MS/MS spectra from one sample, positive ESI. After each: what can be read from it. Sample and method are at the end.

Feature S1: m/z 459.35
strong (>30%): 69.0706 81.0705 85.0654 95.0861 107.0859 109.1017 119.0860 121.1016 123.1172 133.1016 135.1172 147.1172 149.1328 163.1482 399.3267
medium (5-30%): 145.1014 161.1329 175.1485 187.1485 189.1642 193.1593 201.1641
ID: Small ions: 163.1482 C12H19+, 149.1328 C11H17+, 109.1017 C8H13+, 107.0859 C8H11+, 95.0861 C7H11+. tR 393 s.

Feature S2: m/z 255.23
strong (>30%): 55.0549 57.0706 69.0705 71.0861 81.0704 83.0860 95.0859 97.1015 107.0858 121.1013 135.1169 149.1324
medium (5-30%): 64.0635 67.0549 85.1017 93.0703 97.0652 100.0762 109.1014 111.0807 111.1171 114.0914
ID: Small ions: 55.0549 C4H7+. tR 394 s.

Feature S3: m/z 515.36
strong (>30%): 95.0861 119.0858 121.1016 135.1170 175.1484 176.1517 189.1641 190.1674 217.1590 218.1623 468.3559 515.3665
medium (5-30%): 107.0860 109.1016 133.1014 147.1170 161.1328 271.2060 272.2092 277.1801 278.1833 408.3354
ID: Small ions: 161.1328 C12H17+, 119.0858 C9H11+, 109.1016 C8H13+, 107.0860 C8H11+, 95.0861 C7H11+. tR 396 s.

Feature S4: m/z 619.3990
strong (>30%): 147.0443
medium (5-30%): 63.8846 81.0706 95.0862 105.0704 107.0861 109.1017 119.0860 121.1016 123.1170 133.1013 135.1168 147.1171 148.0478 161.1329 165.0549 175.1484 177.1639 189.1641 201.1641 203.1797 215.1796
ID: Small ions: 147.1171 C11H15+, 119.0860 C9H11+, 109.1017 C8H13+, 107.0861 C8H11+, 95.0862 C7H11+. tR 397 s.

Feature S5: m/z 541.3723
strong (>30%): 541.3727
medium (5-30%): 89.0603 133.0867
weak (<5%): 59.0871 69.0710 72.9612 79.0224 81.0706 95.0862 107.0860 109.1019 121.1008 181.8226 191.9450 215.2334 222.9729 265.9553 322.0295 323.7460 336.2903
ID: Small ions: 109.1019 C8H13+, 107.0860 C8H11+, 95.0862 C7H11+, 89.0603 C4H9O2+, 81.0706 C6H9+. tR 397 s.

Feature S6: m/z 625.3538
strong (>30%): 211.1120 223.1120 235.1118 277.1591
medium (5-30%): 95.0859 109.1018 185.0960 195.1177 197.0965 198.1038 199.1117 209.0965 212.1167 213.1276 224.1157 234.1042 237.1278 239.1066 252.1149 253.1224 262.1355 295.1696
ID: Small ions: 109.1018 C8H13+, 95.0859 C7H11+. tR 397 s.

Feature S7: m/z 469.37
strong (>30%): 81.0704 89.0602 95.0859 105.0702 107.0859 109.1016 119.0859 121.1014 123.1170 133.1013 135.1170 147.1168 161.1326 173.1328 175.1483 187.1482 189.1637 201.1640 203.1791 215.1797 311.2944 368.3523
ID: Small ions: 119.0859 C9H11+, 109.1016 C8H13+, 107.0859 C8H11+, 95.0859 C7H11+, 89.0602 C4H9O2+. tR 400 s.

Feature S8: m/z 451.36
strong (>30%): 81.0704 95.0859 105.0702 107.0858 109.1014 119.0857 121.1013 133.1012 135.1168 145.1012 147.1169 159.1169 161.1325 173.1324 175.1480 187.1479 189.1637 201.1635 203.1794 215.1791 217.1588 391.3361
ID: Small ions: 161.1325 C12H17+, 119.0857 C9H11+, 109.1014 C8H13+, 107.0858 C8H11+, 95.0859 C7H11+. tR 400 s.

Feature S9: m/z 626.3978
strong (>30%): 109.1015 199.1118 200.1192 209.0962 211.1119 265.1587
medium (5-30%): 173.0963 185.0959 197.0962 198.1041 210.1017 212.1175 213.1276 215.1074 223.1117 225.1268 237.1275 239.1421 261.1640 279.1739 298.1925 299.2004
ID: Small ions: 109.1015 C8H13+. tR 402 s.

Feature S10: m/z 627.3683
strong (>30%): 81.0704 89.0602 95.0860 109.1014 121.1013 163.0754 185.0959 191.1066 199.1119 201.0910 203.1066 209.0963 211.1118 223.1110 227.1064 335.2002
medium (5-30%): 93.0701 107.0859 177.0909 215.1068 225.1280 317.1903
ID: Small ions: 109.1014 C8H13+, 107.0859 C8H11+, 95.0860 C7H11+, 89.0602 C4H9O2+, 81.0704 C6H9+. tR 405 s.

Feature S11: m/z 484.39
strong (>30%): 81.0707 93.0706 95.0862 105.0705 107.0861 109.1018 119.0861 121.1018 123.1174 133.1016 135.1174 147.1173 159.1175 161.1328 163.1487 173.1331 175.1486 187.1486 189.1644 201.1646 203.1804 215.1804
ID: Small ions: 161.1328 C12H17+, 119.0861 C9H11+, 109.1018 C8H13+, 107.0861 C8H11+, 95.0862 C7H11+. tR 410 s.

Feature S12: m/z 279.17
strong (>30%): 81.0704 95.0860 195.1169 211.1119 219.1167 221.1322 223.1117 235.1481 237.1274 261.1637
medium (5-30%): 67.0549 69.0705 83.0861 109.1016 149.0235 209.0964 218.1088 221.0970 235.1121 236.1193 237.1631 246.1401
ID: Small ions: 109.1016 C8H13+, 95.0860 C7H11+, 81.0704 C6H9+, 69.0705 C5H9+, 67.0549 C5H7+. tR 412 s.

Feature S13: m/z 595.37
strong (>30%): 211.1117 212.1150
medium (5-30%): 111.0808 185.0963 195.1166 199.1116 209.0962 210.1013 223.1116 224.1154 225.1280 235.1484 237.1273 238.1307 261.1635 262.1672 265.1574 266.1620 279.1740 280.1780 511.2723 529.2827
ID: Small ions: 111.0808 C7H11O+. tR 413 s.

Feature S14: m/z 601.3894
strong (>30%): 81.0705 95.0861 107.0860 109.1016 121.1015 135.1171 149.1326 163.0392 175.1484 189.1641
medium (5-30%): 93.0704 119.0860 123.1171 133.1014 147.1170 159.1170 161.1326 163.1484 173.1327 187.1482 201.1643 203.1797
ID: Small ions: 149.1326 C11H17+, 109.1016 C8H13+, 107.0860 C8H11+, 95.0861 C7H11+, 81.0705 C6H9+. tR 414 s.

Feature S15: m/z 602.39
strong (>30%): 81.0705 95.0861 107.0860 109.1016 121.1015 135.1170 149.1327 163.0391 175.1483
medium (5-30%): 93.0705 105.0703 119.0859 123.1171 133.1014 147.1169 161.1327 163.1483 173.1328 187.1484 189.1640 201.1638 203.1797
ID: Small ions: 149.1327 C11H17+, 109.1016 C8H13+, 107.0860 C8H11+, 95.0861 C7H11+, 81.0705 C6H9+. tR 414 s.

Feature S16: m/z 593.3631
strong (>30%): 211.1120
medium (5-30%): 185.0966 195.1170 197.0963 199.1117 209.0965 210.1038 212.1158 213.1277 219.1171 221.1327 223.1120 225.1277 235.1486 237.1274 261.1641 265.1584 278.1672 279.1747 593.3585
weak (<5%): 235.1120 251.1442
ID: Not annotated. tR 415 s.

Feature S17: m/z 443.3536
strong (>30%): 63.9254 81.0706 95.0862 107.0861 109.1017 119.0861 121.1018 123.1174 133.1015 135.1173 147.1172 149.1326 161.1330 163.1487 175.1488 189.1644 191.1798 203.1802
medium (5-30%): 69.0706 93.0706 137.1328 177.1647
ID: Small ions: 149.1326 C11H17+, 147.1172 C11H15+, 109.1017 C8H13+, 107.0861 C8H11+, 95.0862 C7H11+. tR 416 s.

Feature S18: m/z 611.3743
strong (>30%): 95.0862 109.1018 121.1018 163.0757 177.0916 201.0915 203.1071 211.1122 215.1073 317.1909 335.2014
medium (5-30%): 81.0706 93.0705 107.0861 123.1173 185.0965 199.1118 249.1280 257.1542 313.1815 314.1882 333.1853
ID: Small ions: 109.1018 C8H13+, 107.0861 C8H11+, 95.0862 C7H11+, 93.0705 C7H9+, 81.0706 C6H9+. tR 417 s.

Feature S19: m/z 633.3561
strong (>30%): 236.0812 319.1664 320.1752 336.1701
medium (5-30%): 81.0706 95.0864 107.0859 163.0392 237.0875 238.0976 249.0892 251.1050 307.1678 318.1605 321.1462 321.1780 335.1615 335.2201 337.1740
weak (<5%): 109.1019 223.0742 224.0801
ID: Small ions: 107.0859 C8H11+, 95.0864 C7H11+, 81.0706 C6H9+. tR 417 s.

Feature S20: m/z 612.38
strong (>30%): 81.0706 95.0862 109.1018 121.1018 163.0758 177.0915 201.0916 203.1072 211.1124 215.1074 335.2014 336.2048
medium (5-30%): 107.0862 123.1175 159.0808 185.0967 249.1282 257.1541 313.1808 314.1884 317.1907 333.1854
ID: Small ions: 109.1018 C8H13+, 107.0862 C8H11+, 95.0862 C7H11+, 81.0706 C6H9+. tR 418 s.

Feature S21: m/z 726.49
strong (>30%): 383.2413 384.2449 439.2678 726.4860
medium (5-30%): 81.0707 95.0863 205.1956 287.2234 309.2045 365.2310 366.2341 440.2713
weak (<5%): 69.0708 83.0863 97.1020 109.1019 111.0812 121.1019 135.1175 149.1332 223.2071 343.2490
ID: Small ions: 95.0863 C7H11+, 81.0707 C6H9+. tR 423 s.

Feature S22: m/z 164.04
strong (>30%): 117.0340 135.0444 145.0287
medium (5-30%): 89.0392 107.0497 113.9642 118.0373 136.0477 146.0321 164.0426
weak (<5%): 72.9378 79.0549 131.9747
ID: Small ions: 89.0392 C7H5+. tR 424 s.

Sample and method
Organism: Euphorbiaceae
MS platform: Q-Exactive Plus
Preparation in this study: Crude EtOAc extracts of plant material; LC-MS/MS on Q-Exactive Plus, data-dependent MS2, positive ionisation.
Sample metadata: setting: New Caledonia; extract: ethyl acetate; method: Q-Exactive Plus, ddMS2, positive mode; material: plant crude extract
Title: New Caledonian Euphorbiaceae part2
Accession: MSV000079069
